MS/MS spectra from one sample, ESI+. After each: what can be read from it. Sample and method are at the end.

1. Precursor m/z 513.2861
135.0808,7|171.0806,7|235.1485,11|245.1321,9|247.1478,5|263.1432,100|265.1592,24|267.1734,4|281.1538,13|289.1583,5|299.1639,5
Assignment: C30H41O7+; most likely C30H40O7 as [M+H]+. No structure assigned. Collision energy 30.

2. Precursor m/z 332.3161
55.0553,6 C4H7+|56.0505,10 C3H6N+|57.0709,17 C4H9+|58.0662,13 C3H8N+|60.0454,4 C2H6NO+|67.0552,13 C5H7+|69.0709,19 C5H9+|71.0502,3 C4H7O+|71.0866,14 C5H11+|74.0610,20 C3H8NO+|81.0707,11 C6H9+|83.0863,8 C6H11+|85.0655,3 C5H9O+|85.1021,8 C6H13+|86.0608,3 C4H8NO+|95.0863,4 C7H11+|98.9850,5|104.0713,3 C4H10NO2+|109.1019,24 C8H13+|118.0863,4 C5H12NO2+|121.1018,3 C9H13+|122.0817,56 C4H12NO3+|135.0034,4|155.1075,3 C9H15O2+|173.1175,8 C9H17O3+|284.2964,19 C18H38NO+ loss of CH4O2|314.3051,4|332.3166,100 precursor
Assignment: Ion formula probably C19H42NO3+. Collision energy 30.

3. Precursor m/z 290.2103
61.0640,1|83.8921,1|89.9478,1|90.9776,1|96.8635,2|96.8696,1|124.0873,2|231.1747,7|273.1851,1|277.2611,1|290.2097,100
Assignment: The ion is C16H29NNaO2+. This ion alone may not settle the call. Collision energy 30.

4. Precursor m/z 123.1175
59.9882,37|60.0224,8|67.0553,15 C5H7+ loss of C4H8|81.0709,100 C6H9+ loss of C3H6|95.0863,16 C7H11+ loss of C2H4|96.8672,18|123.1175,22 precursor
Assignment: Ion formula probably C9H15+. Collision energy 30.

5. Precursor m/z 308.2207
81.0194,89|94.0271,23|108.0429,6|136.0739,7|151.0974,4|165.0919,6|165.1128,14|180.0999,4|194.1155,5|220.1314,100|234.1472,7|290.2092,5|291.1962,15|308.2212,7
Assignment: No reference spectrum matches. Tentative formulas, best first: C16H31NNaO3+ (score 0.19, explains 80%). Collision energy 30.

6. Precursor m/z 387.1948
57.0708,7 C4H9+|71.0501,7 C4H7O+|83.0499,17 C5H7O+|101.0603,10 C5H9O2+|175.0158,51|227.0471,5 C12H7N2O3+|231.0783,16 C12H11N2O3+|275.0681,25 C13H11N2O5+|331.1307,100 C17H19N2O5+ loss of C4H8
Assignment: Ion formula probably C21H27N2O5+. Collision energy 30.

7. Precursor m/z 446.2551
69.0345,5 C4H5O+|119.0861,100 C9H11+|129.0551,7 C6H9O3+|135.0809,38 C9H11O+
Assignment: C25H36NO6+; most likely C25H32O6 as [M+NH4]+. No structure assigned. Collision energy 30.
Structure candidates for C25H32O6 [M+NH4]+, most likely first: Cc1ccc(C2OC(C(O)CO)C3OC(c4ccc(C)c(C)c4)OC(C)C3O2)cc1C: 0.13 | Cc1ccc(C2OC3COC(c4ccc(C(C)C)cc4)OC3C(C(O)CO)O2)cc1C: 0.09 | Cc1ccc(C2OCC3OC(c4ccc(C(C)C)cc4)OC(C(O)CO)C3O2)cc1C: 0.05 | not listed: 0.73

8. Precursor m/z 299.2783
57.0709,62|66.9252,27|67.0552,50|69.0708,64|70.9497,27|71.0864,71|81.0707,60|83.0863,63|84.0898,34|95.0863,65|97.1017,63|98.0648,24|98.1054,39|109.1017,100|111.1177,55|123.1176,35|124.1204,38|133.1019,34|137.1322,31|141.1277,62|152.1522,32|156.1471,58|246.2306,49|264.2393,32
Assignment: The ion is C18H36NO2+. What was isolated is the M+1 isotope of that ion. Collision energy 30.

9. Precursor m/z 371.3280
268.2639,100 C17H34NO+
Assignment: Ion formula probably C21H43N2O3+. Collision energy 30.

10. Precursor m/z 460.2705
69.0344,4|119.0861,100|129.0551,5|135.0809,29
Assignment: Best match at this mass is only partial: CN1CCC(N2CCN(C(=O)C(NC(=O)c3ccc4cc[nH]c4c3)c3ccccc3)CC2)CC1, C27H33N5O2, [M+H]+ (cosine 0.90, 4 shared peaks). Tentative formulas, best first: C26H38NO6+ (score 0.76, explains 63%). Assuming C26H38NO6+: fragment formulas: 135.0809 C9H11O+, 129.0551 C6H9O3+, 119.0861 C9H11+, 69.0344 C4H5O+. Collision energy 30.

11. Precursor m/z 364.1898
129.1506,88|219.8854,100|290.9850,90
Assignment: Ion formula probably C18H31KNO4+. This ion alone may not settle the call. Collision energy 30.

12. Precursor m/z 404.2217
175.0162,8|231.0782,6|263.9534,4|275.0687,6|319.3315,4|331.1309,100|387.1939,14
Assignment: Likely metal adduct ion. Collision energy 30.

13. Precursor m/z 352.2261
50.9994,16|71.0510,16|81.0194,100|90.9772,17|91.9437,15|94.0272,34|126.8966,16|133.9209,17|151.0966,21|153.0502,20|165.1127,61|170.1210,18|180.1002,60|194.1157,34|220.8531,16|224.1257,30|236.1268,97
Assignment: The ion is C18H35KNO3+. This ion alone may not settle the call. Much of the strong signal is not assigned to this ion. Collision energy 30.

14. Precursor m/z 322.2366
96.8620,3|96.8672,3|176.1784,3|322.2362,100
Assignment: The ion is C17H33NNaO3+. This ion alone may not settle the call. Collision energy 30.

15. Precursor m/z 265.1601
69.0343,15 C4H5O+|72.0452,1|100.0763,4|107.0866,1 C8H11+|128.9536,1|135.0030,3|135.0805,6 C9H11O+|143.0854,2 C11H11+|157.1013,5 C12H13+|171.0807,25 C12H11O+ loss of C7H10|171.9289,1|183.0809,7 C13H11O+ loss of C6H10|188.7735,1|194.9298,1|195.1177,2 C15H15+ loss of C4H6O|196.1250,2|197.0971,2 C14H13O+ loss of C5H8|197.1327,2 C15H17+ loss of C4H4O|205.1001,1|209.0960,5|223.1119,2|225.9170,1|232.1255,1|247.1487,3 C19H19+ loss of H2O|250.1356,1|261.2242,1|265.1590,100 precursor
Assignment: Ion formula probably C19H21O+. Collision energy 30.
Structure candidates for C19H22O2 [M+H-H2O]+, most likely first: 3-Hydroxy-1-methylestra-1,3,5(10),6-tetraen-17-one, Cc1cc(O)cc2c1C1CCC3(C)C(=O)CCC3C1C=C2: 0.10 | not listed: 0.90

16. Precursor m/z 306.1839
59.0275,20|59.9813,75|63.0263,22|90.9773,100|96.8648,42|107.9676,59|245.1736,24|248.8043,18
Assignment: The ion is C16H29KNO2+. This ion alone may not settle the call. Collision energy 30.

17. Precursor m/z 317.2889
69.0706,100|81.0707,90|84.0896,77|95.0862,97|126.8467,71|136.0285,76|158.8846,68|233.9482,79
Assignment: The ion is C18H38NO3+. What was isolated is the M+1 isotope of that ion. Collision energy 30.

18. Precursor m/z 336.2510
96.8654,1|166.0838,1 C7H13NNaO2+|180.0998,3 C8H15NNaO2+|194.1155,5 C9H17NNaO2+|208.1315,2 C10H19NNaO2+|224.1258,1|336.2516,100 precursor
Assignment: Ion formula probably C18H35NNaO3+. This ion alone may not settle the call. Collision energy 30.

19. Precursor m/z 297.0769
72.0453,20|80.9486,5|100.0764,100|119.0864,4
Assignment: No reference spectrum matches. No formula scored well. By mass alone: 100.0764 C5H10NO+, 72.0453 C3H6NO+. Collision energy 30.
